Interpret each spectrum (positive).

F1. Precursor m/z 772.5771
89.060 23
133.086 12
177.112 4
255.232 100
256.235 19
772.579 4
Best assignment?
Low-mass fragments fit 133.086 C6H13O3+, 89.060 C4H9O2+. Possible markers: 89.060 (polyethylene glycol unit). Formula: undetermined. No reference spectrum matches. Retention time: 5.8 min.

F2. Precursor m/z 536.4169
81.070 3
87.045 7 [C4H7O2+]
89.060 7
95.086 4
109.101 3
133.086 4
227.200 11 [C14H27O2+]
255.232 3
281.247 100 [C18H33O2+]
282.251 22
Annotation?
Ion C28H58NO8+, likely [M+NH4]+ of C28H54O8; structure open. Retention time: 5.7 min.
Ranked candidates for C28H54O8 [M+NH4]+: CCCCCCC=CCCCCCCCC(=O)OCCOCCOCCOCCOCCOCCO (in silico) (0.20) | other (0.80)

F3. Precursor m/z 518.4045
81.070 4 [C6H9+]
83.086 5 [C6H11+]
95.086 4 [C7H11+]
97.102 10 [C7H13+]
109.101 3
125.096 13 [C8H13O+]
171.101 4
189.112 14 [C9H17O4+]
227.128 29 [C12H19O4+]
228.131 5
245.138 18 [C12H21O5+]
309.278 100 [C20H37O2+]
313.273 20 [C19H37O3+]
314.276 5
483.367 18 [C28H51O6+ (H2O + NH3 lost)]
484.371 7
Identity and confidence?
Best ion formula, uncertain: C28H56NO7+. Retention time: 5.8 min.

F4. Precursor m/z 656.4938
89.060 11 [C4H9O2+]
133.086 6 [C6H13O3+]
227.200 100 [C14H27O2+]
228.204 17
656.494 4 [precursor]
What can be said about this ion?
[M+NH4]+ of C33H66O11; a weak lead is CCCCCCCCCCCC(=O)OCCOCCOCCOCCOCCOCCOCCOCCOCCOC(C)C or something close to it. Likely class: Fatty Acyls. Retention time: 5.7 min.
Ranked candidates for C33H66O11 [M+NH4]+: CCCCCCCCCCCC(=O)OCCOCCOCCOCCOCCOCCOCCOCCOCCOC(C)C (0.57) | other (0.43)

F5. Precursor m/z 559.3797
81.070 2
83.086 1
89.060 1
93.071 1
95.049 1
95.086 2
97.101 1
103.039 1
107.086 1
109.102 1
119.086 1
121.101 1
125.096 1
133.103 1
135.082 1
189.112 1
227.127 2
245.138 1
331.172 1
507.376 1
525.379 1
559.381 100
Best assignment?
Low-mass fragments fit 125.096 C8H13O+, 121.101 C9H13+, 119.086 C9H11+, 109.102 C8H13+, 107.086 C8H11+, 103.039 C4H7O3+, 97.101 C7H13+, 95.086 C7H11+, 95.049 C6H7O+, 89.060 C4H9O2+, 83.086 C6H11+, 81.070 C6H9+. Possible markers: 89.060 (polyethylene glycol unit). Formula: undetermined. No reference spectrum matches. Retention time: 5.6 min.

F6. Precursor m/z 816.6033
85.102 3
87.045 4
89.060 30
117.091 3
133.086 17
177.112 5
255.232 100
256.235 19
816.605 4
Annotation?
Low-mass fragments fit 133.086 C6H13O3+, 89.060 C4H9O2+. Possible markers: 133.086 (polyethylene glycol unit), 89.060 (polyethylene glycol unit). Formula: undetermined. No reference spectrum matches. Retention time: 5.8 min.

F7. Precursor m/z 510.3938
85.102 4
89.060 17
101.060 10 [C5H9O2+]
103.039 5 [C4H7O3+]
133.086 10
177.112 3
255.232 100 [C16H31O2+]
256.235 21
What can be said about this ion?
Best ion formula, uncertain: C33H52NO3+. Retention time: 5.7 min.

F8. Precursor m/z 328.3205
81.070 15 [C6H9+]
83.086 11 [C6H11+]
85.102 20 [C6H13+]
95.086 25 [C7H11+]
97.102 10 [C7H13+]
109.101 12 [C8H13+]
111.117 4 [C8H15+]
123.117 6 [C9H15+]
137.132 2
267.268 3 [C18H35O+ (C2H7NO lost)]
310.310 26 [C20H40NO+ (H2O lost)]
311.299 67
312.297 20
328.320 100 [precursor]
What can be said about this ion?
The ion is C20H42NO2+. Retention time: 5.8 min.

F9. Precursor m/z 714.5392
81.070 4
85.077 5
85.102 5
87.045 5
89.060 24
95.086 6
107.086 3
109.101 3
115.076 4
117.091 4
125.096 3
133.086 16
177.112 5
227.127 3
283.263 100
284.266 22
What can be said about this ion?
Low-mass fragments fit 133.086 C6H13O3+, 95.086 C7H11+, 89.060 C4H9O2+, 87.045 C4H7O2+. Possible markers: 133.086 (polyethylene glycol unit), 89.060 (polyethylene glycol unit). Formula: undetermined. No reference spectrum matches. Retention time: 5.8 min.

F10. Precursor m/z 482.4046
85.102 15 [C6H13+]
89.060 100
90.063 5
133.086 60
134.089 4
177.112 18
195.123 4
239.148 4
271.263 4
283.175 29 [C12H27O7+]
284.178 5
465.378 15 [C25H53O7+ (NH3 lost)]
466.381 6
What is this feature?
Ion C25H56NO7+, likely [M+NH4]+ of C25H52O7; structure open. Retention time: 5.7 min.
Ranked candidates for C25H52O7 [M+NH4]+: CCCCCCCCCCCCCOCCOCCOCCOCCOCCOCCO (0.27) | CCCCCCCCCCCC(C)OCCOCCOCCOCCOCCOCCO (in silico) (0.08) | other (0.65)

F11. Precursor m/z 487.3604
81.070 1 [C6H9+]
83.086 1
93.070 1 [C7H9+]
95.086 2 [C7H11+]
97.065 1 [C6H9O+]
107.086 1
109.101 4 [C8H13+]
111.081 1
121.101 1
123.117 1 [C9H15+]
125.096 1 [C8H13O+]
135.117 1
139.075 2 [C8H11O2+]
149.132 2 [C11H17+]
151.148 2 [C11H19+]
153.091 1 [C9H13O2+]
167.143 2 [C11H19O+]
195.028 1
195.138 16 [C12H19O2+]
196.141 1
487.360 100 [precursor]
Best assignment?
Ion C25H52NaO7+, likely [M+Na]+ of C25H52O7; structure open. Another ion of the same compound would help confirm this. Retention time: 5.7 min.

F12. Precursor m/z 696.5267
81.071 3
89.060 15 [C4H9O2+]
95.086 3
133.086 10 [C6H13O3+]
309.278 100 [C20H37O2+]
310.282 24
Annotation?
[M+NH4]+ of C36H70O11; a weak lead is CCCCCCCCC=CCCCCCCCC(=O)OCCOCCOCCOCCOCCOCCOCCOCCOCCO or something close to it. Retention time: 5.9 min.
Ranked candidates for C36H70O11 [M+NH4]+: CCCCCCCCC=CCCCCCCCC(=O)OCCOCCOCCOCCOCCOCCOCCOCCOCCO (0.65) | other (0.35)

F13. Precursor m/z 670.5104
81.071 4
85.077 4
85.102 4
87.045 5 [C4H7O2+]
89.060 22 [C4H9O2+]
95.086 5 [C7H11+]
109.101 3
117.091 4
131.108 7
133.086 14 [C6H13O3+]
177.112 4 [C8H17O4+]
283.263 100 [C18H35O2+]
284.266 21
Annotation?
Likely CCCCCCCCCCCCCCCC(=O)OCCOCCOCCOCCOCCOCCOCCOCCOCCO or a close isomer (C34H68O11, [M+NH4]+). Retention time: 5.8 min.
Ranked candidates for C34H68O11 [M+NH4]+: CCCCCCCCCCCCCCCC(=O)OCCOCCOCCOCCOCCOCCOCCOCCOCCO (0.71) | other (0.29)

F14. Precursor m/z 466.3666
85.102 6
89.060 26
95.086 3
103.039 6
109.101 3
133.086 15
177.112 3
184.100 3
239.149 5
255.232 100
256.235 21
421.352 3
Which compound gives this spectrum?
Low-mass fragments fit 133.086 C6H13O3+, 103.039 C4H7O3+, 89.060 C4H9O2+, 85.102 C6H13+. Possible markers: 89.060 (polyethylene glycol unit). Formula: undetermined. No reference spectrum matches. Retention time: 5.7 min.

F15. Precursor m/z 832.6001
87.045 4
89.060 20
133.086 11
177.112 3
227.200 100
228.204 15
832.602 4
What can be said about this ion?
Low-mass fragments fit 133.086 C6H13O3+, 89.060 C4H9O2+. Possible markers: 89.060 (polyethylene glycol unit). Formula: undetermined. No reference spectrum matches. Retention time: 5.6 min.

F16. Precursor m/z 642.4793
81.070 6 [C6H9+]
83.086 4 [C6H11+]
85.102 8 [C6H13+]
87.045 9 [C4H7O2+]
89.060 40 [C4H9O2+]
93.070 4
95.086 7 [C7H11+]
97.102 3
103.039 11 [C4H7O3+]
107.086 5 [C8H11+]
109.101 7 [C8H13+]
117.091 5 [C6H13O2+]
119.086 3
121.101 4
133.086 25 [C6H13O3+]
171.138 6 [C10H19O2+]
177.112 8 [C8H17O4+]
227.200 11 [C14H27O2+]
228.203 4
255.231 100 [C16H31O2+]
256.235 20
447.347 3
What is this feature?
Best ion formula, uncertain: C32H68NO11+. Retention time: 5.7 min.
Ranked candidates for C32H64O11 [M+NH4]+: CCCCCCCCCCCCCC(=O)OCCOCCOCCOCCOCCOCCOCCOCCOCCO (0.52) | other (0.48)

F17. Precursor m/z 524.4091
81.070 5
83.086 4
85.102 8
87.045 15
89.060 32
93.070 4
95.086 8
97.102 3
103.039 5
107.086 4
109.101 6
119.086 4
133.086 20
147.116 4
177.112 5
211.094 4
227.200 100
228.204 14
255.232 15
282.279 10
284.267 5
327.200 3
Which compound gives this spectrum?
Low-mass fragments fit 133.086 C6H13O3+, 109.101 C8H13+, 103.039 C4H7O3+, 95.086 C7H11+, 89.060 C4H9O2+, 87.045 C4H7O2+, 85.102 C6H13+, 81.070 C6H9+. Possible markers: 133.086 (polyethylene glycol unit), 89.060 (polyethylene glycol unit). Ranked ion formulas (unconfirmed): C27H59NO6P+, score 0.09. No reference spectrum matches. Retention time: 5.8 min.

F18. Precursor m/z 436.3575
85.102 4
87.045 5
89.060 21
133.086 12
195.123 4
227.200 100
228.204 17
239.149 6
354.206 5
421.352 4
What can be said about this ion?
Low-mass fragments fit 133.086 C6H13O3+, 89.060 C4H9O2+. Possible markers: 89.060 (polyethylene glycol unit). Formula: undetermined. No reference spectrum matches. Retention time: 5.8 min.

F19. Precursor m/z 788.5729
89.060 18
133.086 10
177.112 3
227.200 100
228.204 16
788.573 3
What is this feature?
Low-mass fragments fit 133.086 C6H13O3+, 89.060 C4H9O2+. Possible markers: 89.060 (polyethylene glycol unit). Formula: undetermined. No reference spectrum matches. Retention time: 5.6 min.

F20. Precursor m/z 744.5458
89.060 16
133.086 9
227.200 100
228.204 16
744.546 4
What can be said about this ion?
Low-mass fragments fit 133.086 C6H13O3+, 89.060 C4H9O2+. Possible markers: 89.060 (polyethylene glycol unit). Ranked ion formulas (unconfirmed): C37H78NO13+, score 0.33. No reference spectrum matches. Retention time: 5.7 min.

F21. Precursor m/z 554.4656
81.071 18 [C6H9+]
83.086 20 [C6H11+]
85.077 14
85.102 38 [C6H13+]
87.044 21 [C4H7O2+]
89.060 100
95.086 17 [C7H11+]
97.102 25 [C7H13+]
101.060 22 [C5H9O2+]
107.086 14 [C8H11+]
109.102 15 [C8H13+]
111.117 15 [C8H15+]
113.133 28 [C8H17+]
117.091 82 [C6H13O2+]
133.086 52
171.174 16 [C11H23O+]
175.133 15 [C9H19O3+]
177.114 14
229.216 21 [C14H29O2+]
255.232 37 [C16H31O2+]
282.279 12 [C18H36NO+]
447.347 18
Identity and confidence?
[M+NH4]+ of C29H60O8; a weak lead is CCCCCCCCCCCCCCCOCCOCCOCCOCCOCCOCCOCCO or something close to it. Retention time: 5.8 min.

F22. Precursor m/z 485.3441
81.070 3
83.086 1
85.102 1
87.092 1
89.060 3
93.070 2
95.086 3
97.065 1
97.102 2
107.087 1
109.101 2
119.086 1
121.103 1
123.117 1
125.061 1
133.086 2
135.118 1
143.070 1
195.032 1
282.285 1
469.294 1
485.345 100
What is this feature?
Low-mass fragments fit 143.070 C7H11O3+, 133.086 C6H13O3+, 123.117 C9H15+, 119.086 C9H11+, 109.101 C8H13+, 97.102 C7H13+, 97.065 C6H9O+, 95.086 C7H11+, 93.070 C7H9+, 89.060 C4H9O2+, 87.092 C4H11N2+, 85.102 C6H13+, 83.086 C6H11+, 81.070 C6H9+. Possible markers: 133.086 (polyethylene glycol unit), 89.060 (polyethylene glycol unit). Formula: undetermined. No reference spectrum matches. Retention time: 5.7 min.

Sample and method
Study organism: Bike
Mass spectrometer: Q Exactive
Preparation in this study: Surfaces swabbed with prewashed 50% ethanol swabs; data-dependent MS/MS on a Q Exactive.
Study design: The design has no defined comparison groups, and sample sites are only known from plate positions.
Setting: bike and helmet surfaces
Material: swab of bike, helmet or lock surface
Extract: 50% ethanol swab
Dataset: Wide MS Course Human Habitat Group 1
